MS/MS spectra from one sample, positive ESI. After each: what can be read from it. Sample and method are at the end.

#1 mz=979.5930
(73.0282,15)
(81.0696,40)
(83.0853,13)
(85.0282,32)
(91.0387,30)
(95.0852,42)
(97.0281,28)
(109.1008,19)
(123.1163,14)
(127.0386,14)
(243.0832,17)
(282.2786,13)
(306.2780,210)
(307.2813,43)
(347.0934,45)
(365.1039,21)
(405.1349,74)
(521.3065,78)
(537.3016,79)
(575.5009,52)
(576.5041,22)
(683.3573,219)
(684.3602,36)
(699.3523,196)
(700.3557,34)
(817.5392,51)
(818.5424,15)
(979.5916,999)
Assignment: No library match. No formula scored well. Mass differences fit C6H10O5 to 817.5392. Low-mass fragments fit 127.0386 C6H7O3+, 123.1163 C9H15+, 109.1008 C8H13+, 97.0281 C5H5O2+, 95.0852 C7H11+, 91.0387 C3H7O3+, 85.0282 C4H5O2+, 83.0853 C6H11+, 81.0696 C6H9+, 73.0282 C3H5O2+. Observed at 507 s.

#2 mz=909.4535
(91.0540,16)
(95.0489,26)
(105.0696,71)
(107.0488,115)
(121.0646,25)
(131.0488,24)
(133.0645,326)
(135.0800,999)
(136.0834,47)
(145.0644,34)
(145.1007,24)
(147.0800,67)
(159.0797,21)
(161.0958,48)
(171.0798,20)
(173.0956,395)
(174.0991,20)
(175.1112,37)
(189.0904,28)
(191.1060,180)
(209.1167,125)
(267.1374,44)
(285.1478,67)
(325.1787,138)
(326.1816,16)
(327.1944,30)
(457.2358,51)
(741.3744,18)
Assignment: Tentatively CC(C)(c1ccc(OCC(O)COc2ccc(C(C)(C)c3ccc(OCC4CO4)cc3)cc2)cc1)c1ccc(OCC(O)COc2ccc(C(C)(C)c3ccc(OCC4CO4)cc3)cc2)cc1 (C57H64O10, [M+H]+). (p = 0.56). Observed at 502 s.
Fragment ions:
457.2358: C30H33O4+
325.1787: C21H25O3+
285.1478: C18H21O3+
267.1374: C18H19O2+
209.1167: C12H17O3+
191.1060: C12H15O2+
173.0956: C12H13O+
161.0958: C11H13O+
147.0800: C10H11O+
135.0800: C9H11O+
133.0645: C9H9O+
107.0488: C7H7O+
105.0696: C8H9+
Ranked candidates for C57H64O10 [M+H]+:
CC(C)(c1ccc(OCC(O)COc2ccc(C(C)(C)c3ccc(OCC4CO4)cc3)cc2)cc1)c1ccc(OCC(O)COc2ccc(C(C)(C)c3ccc(OCC4CO4)cc3)cc2)cc1 56%
something else 44%

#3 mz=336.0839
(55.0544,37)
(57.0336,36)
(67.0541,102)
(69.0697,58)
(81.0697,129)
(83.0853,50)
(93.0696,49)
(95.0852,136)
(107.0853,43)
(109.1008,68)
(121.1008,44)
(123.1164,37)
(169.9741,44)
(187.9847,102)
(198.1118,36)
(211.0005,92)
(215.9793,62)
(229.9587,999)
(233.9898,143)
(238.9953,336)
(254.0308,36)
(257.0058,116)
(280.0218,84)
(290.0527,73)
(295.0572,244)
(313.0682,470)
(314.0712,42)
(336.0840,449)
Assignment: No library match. No formula scored well. Low-mass fragments fit 109.1008 C8H13+, 95.0852 C7H11+, 83.0853 C6H11+, 81.0697 C6H9+, 69.0697 C5H9+, 67.0541 C5H7+. Observed at 507 s.

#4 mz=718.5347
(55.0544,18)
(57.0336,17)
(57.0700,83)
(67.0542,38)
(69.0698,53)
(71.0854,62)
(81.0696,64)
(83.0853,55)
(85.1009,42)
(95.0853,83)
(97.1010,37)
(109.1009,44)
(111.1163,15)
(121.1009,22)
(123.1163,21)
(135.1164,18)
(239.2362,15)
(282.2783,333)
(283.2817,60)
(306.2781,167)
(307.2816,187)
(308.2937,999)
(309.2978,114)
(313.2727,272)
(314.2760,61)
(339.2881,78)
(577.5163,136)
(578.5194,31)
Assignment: C39H77NO8P+; most likely C39H76NO8P as [M+H]+. No structure assigned. (p = 0.85). Observed at 506 s.
Fragment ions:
577.5163: C37H69O4+
339.2881: C21H39O3+
313.2727: C19H37O3+
308.2937: C20H38NO+
306.2781: C20H36NO+
282.2783: C18H36NO+
109.1009: C8H13+
95.0853: C7H11+
85.1009: C6H13+
83.0853: C6H11+
81.0696: C6H9+
71.0854: C5H11+
69.0698: C5H9+
57.0700: C4H9+

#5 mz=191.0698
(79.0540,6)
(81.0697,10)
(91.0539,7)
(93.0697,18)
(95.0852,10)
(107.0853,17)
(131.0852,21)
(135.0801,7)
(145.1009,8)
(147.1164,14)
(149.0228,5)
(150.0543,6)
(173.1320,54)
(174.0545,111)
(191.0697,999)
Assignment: Tentative composition C11H11O3+. Possibly formed in the source. Observed at 503 s.

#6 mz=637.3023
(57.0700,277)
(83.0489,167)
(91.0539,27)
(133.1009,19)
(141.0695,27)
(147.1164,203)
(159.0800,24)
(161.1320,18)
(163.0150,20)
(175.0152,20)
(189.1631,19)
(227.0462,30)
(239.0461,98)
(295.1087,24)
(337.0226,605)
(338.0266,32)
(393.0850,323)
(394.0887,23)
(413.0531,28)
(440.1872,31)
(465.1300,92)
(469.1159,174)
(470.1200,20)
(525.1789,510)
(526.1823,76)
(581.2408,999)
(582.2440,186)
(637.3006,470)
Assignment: Tentative composition C33H51O8P2+. (p = 0.58). Observed at 498 s.
Fragment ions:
637.3006: C33H51O8P2+ (precursor)
581.2408: C29H43O8P2+
525.1789: C25H35O8P2+
469.1159: C21H27O8P2+
393.0850: C15H23O8P2+
337.0226: C11H15O8P2+
239.0461: C11H12O4P+
147.1164: C11H15+
83.0489: C5H7O+
57.0700: C4H9+
Ranked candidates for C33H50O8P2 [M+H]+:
CC(C)(C)c1ccc(OP2(=O)OCC3(CO2)COP(=O)(Oc2ccc(C(C)(C)C)cc2C(C)(C)C)OC3)c(C(C)(C)C)c1 47%
something else 53%

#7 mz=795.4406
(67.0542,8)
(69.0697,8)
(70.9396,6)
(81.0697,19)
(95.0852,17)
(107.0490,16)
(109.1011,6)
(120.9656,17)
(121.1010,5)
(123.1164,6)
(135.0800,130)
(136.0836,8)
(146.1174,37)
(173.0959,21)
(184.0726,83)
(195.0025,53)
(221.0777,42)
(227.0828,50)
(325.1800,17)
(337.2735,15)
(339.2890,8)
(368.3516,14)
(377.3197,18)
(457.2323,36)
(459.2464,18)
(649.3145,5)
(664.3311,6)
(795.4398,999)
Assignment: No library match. No formula scored well. Low-mass fragments fit 146.1174 C7H16NO2+, 135.0800 C9H11O+, 107.0490 C7H7O+, 95.0852 C7H11+, 81.0697 C6H9+, 69.0697 C5H9+, 67.0542 C5H7+. Observed at 498 s.

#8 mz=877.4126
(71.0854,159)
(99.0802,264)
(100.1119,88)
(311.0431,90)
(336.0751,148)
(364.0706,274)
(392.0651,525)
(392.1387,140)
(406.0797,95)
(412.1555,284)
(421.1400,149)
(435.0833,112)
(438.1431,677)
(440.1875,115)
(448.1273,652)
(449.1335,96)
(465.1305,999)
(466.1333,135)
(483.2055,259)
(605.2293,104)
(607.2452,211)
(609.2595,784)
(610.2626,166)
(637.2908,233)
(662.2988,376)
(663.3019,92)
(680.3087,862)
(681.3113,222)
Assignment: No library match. No formula scored well. Low-mass fragments fit 100.1119 C6H14N+, 99.0802 C6H11O+, 71.0854 C5H11+. Observed at 498 s.

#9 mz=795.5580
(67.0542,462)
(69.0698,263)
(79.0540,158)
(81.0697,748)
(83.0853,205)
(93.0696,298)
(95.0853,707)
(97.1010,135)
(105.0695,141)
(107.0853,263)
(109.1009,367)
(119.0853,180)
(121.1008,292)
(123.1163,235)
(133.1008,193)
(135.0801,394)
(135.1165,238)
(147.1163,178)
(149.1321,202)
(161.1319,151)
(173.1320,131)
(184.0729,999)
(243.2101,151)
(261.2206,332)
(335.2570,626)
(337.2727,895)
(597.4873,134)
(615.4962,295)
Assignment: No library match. No formula scored well. Mass differences fit C6H12O6 to 615.4962. Low-mass fragments fit 173.1320 C13H17+, 161.1319 C12H17+, 149.1321 C11H17+, 147.1163 C11H15+, 135.1165 C10H15+, 135.0801 C9H11O+, 133.1008 C10H13+, 123.1163 C9H15+, 121.1008 C9H13+, 119.0853 C9H11+, 109.1009 C8H13+, 107.0853 C8H11+, 105.0695 C8H9+, 97.1010 C7H13+, 95.0853 C7H11+, 93.0696 C7H9+, 83.0853 C6H11+, 81.0697 C6H9+, 79.0540 C6H7+, 69.0698 C5H9+, 67.0542 C5H7+. Observed at 508 s.

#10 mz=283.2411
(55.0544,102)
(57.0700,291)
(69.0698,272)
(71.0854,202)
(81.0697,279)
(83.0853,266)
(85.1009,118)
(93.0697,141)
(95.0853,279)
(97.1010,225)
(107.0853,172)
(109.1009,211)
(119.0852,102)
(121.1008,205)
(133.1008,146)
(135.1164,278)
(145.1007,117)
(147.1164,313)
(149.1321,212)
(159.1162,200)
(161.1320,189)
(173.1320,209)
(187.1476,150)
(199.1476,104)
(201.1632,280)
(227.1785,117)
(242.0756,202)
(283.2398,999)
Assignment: Tentative composition C21H31+. (p = 0.76). Observed at 507 s.
Fragment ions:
283.2398: C21H31+ (precursor)
227.1785: C17H23+
201.1632: C15H21+
199.1476: C15H19+
187.1476: C14H19+
173.1320: C13H17+
161.1320: C12H17+
159.1162: C12H15+
149.1321: C11H17+
147.1164: C11H15+
145.1007: C11H13+
135.1164: C10H15+
133.1008: C10H13+
121.1008: C9H13+
119.0852: C9H11+
109.1009: C8H13+
107.0853: C8H11+
97.1010: C7H13+
95.0853: C7H11+
93.0697: C7H9+
85.1009: C6H13+
83.0853: C6H11+
81.0697: C6H9+
71.0854: C5H11+
69.0698: C5H9+
57.0700: C4H9+
55.0544: C4H7+

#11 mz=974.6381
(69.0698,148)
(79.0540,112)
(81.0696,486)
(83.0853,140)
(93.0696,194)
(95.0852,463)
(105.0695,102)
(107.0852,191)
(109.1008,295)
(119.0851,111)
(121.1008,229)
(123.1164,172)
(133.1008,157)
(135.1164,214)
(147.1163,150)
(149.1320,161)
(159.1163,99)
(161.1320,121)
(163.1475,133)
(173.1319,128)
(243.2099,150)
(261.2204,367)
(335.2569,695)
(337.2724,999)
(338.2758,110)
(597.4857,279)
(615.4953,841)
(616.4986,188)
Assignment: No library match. No formula scored well. Low-mass fragments fit 173.1319 C13H17+, 163.1475 C12H19+, 161.1320 C12H17+, 159.1163 C12H15+, 149.1320 C11H17+, 147.1163 C11H15+, 135.1164 C10H15+, 133.1008 C10H13+, 123.1164 C9H15+, 121.1008 C9H13+, 119.0851 C9H11+, 109.1008 C8H13+, 107.0852 C8H11+, 105.0695 C8H9+, 95.0852 C7H11+, 93.0696 C7H9+, 83.0853 C6H11+, 81.0696 C6H9+, 79.0540 C6H7+, 69.0698 C5H9+. Observed at 507 s.

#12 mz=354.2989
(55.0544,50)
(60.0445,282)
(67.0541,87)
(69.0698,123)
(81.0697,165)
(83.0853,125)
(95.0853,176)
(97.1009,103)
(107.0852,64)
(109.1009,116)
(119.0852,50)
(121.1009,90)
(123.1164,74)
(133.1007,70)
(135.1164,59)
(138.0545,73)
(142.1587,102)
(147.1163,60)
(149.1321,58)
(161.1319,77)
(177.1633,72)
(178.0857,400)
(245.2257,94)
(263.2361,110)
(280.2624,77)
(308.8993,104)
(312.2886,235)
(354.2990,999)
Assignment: Tentative composition C21H40NO3+. (p = 0.81). Observed at 506 s.
Fragment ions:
354.2990: C21H40NO3+ (precursor)
312.2886: C19H38NO2+
280.2624: C18H34NO+
263.2361: C18H31O+
245.2257: C18H29+
177.1633: C13H21+
161.1319: C12H17+
149.1321: C11H17+
147.1163: C11H15+
142.1587: C9H20N+
138.0545: C7H8NO2+
135.1164: C10H15+
133.1007: C10H13+
123.1164: C9H15+
121.1009: C9H13+
119.0852: C9H11+
109.1009: C8H13+
107.0852: C8H11+
97.1009: C7H13+
95.0853: C7H11+
83.0853: C6H11+
81.0697: C6H9+
69.0698: C5H9+
67.0541: C5H7+
60.0445: C2H6NO+
55.0544: C4H7+

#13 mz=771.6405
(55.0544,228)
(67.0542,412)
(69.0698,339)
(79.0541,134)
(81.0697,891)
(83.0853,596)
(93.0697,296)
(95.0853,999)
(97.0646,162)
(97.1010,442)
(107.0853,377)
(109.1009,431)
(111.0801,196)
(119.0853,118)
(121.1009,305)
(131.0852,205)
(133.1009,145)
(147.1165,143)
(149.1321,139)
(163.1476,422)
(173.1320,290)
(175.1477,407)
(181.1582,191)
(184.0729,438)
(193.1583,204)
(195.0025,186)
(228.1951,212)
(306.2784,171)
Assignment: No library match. No formula scored well. Low-mass fragments fit 173.1320 C13H17+, 163.1476 C12H19+, 149.1321 C11H17+, 147.1165 C11H15+, 133.1009 C10H13+, 131.0852 C10H11+, 121.1009 C9H13+, 119.0853 C9H11+, 111.0801 C7H11O+, 109.1009 C8H13+, 107.0853 C8H11+, 97.1010 C7H13+, 97.0646 C6H9O+, 95.0853 C7H11+, 93.0697 C7H9+, 83.0853 C6H11+, 81.0697 C6H9+, 79.0541 C6H7+, 69.0698 C5H9+, 67.0542 C5H7+, 55.0544 C4H7+. Observed at 508 s.

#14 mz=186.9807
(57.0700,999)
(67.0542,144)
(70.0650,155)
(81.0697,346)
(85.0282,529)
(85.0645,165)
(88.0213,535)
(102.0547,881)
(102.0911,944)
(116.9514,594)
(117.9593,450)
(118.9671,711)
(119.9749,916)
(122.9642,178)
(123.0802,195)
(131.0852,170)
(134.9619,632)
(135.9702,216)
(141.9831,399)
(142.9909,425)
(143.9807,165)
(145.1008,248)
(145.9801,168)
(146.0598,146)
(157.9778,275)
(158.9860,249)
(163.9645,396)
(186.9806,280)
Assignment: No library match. No formula scored well. Mass differences fit CO to 158.9860, CO2 to 142.9909, CH2O2 + H2O to 122.9642. Observed at 506 s.

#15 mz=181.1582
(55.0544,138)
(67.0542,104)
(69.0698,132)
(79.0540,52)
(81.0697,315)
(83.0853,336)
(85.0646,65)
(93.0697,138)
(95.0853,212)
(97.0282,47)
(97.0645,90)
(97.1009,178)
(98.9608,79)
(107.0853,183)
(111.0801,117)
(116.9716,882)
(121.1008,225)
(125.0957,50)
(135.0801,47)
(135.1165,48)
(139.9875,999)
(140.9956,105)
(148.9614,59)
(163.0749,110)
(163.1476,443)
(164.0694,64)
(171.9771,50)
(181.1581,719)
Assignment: The ion is C12H21O+. (p = 1.00). Observed at 508 s.
Fragment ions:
181.1581: C12H21O+ (precursor)
163.1476: C12H19+
135.1165: C10H15+
125.0957: C8H13O+
121.1008: C9H13+
111.0801: C7H11O+
107.0853: C8H11+
97.1009: C7H13+
97.0645: C6H9O+
95.0853: C7H11+
93.0697: C7H9+
85.0646: C5H9O+
83.0853: C6H11+
81.0697: C6H9+
79.0540: C6H7+
69.0698: C5H9+
67.0542: C5H7+
55.0544: C4H7+

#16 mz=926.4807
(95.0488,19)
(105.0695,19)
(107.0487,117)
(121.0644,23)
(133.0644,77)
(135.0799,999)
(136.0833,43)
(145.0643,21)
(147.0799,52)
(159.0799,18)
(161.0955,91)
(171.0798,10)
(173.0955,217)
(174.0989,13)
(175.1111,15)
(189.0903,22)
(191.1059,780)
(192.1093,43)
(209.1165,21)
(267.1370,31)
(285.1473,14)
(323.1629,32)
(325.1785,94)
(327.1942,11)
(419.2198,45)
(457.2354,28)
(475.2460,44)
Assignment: Tentatively CC(C)(c1ccc(OCC(O)COc2ccc(C(C)(C)c3ccc(OCC4CO4)cc3)cc2)cc1)c1ccc(OCC(O)COc2ccc(C(C)(C)c3ccc(OCC4CO4)cc3)cc2)cc1 (C57H64O10, [M+NH4]+). (p = 0.65). Observed at 500 s.
Fragment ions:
475.2460: C30H35O5+
419.2198: C27H31O4+
325.1785: C21H25O3+
191.1059: C12H15O2+
173.0955: C12H13O+
161.0955: C11H13O+
147.0799: C10H11O+
135.0799: C9H11O+
133.0644: C9H9O+
107.0487: C7H7O+
Ranked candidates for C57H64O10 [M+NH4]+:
CC(C)(c1ccc(OCC(O)COc2ccc(C(C)(C)c3ccc(OCC4CO4)cc3)cc2)cc1)c1ccc(OCC(O)COc2ccc(C(C)(C)c3ccc(OCC4CO4)cc3)cc2)cc1 65%
something else 35%

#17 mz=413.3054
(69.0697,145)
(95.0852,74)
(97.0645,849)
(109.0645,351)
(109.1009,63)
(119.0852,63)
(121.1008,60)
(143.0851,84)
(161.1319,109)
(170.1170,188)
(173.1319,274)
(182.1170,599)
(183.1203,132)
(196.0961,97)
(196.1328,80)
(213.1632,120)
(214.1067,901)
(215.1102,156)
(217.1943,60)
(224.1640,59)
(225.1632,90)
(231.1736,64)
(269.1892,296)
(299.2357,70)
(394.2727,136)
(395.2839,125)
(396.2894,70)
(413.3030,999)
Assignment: Tentative composition C27H41O3+. Observed at 502 s.

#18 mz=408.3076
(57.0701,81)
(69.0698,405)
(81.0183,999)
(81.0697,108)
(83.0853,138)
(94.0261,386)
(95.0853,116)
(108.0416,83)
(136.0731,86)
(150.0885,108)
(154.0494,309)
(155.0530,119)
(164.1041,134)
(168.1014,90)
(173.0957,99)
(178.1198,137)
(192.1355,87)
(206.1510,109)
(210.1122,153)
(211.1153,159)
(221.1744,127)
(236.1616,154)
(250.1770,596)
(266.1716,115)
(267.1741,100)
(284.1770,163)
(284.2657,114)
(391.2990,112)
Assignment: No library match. No formula scored well. Low-mass fragments fit 154.0494 C7H8NO3+, 95.0853 C7H11+, 83.0853 C6H11+, 81.0697 C6H9+, 69.0698 C5H9+, 57.0701 C4H9+. Observed at 508 s.

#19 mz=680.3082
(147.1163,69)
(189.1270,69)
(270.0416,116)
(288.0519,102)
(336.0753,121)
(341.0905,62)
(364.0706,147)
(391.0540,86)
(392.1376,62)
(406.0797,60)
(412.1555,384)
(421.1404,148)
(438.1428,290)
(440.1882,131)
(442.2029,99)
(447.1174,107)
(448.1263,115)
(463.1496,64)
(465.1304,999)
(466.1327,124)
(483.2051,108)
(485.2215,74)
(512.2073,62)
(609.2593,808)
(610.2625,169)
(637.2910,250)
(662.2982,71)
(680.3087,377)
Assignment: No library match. No formula scored well. Low-mass fragments fit 147.1163 C11H15+. Observed at 501 s.

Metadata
Source: Alternaria
Acquired on: Q Exactive
Material: fungal culture extract
Extract: ethyl acetate
Time: 3 weeks
Method: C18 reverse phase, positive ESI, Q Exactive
Data set: Chemical and Genetic Fungal Diversity
Keywords: LCMS, ALTERNARIA
